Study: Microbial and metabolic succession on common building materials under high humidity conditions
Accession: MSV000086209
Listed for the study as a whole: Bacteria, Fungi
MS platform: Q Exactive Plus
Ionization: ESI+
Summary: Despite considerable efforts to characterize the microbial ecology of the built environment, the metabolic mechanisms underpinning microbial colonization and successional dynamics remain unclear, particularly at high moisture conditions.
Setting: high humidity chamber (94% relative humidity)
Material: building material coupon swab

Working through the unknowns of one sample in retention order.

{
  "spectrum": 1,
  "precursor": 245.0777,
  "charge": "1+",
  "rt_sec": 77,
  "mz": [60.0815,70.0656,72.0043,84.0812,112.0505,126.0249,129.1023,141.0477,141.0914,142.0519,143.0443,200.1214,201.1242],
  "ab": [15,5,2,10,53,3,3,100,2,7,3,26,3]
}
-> Best ion formula, uncertain: C12H14NaO4+. This ion alone may not settle the call. Much of the strong signal is not assigned to this ion.

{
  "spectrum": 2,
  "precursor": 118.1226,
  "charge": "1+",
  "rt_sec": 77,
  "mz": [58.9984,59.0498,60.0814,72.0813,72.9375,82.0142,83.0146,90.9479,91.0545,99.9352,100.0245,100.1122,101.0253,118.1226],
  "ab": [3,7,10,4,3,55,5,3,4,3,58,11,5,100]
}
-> Neutral losses: H2O to 100.1122, C3H9N to 59.0498. Ion formula C6H16NO+; adduct and structure open.

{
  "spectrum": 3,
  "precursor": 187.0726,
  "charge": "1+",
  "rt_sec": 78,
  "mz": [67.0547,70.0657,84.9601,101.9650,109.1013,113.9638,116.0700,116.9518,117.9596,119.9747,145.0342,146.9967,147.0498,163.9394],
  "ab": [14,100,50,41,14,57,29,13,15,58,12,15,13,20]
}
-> By mass alone: 116.0700 C5H10NO2+, 70.0657 C4H8N+, 67.0547 C5H7+. No confident formula. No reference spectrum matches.
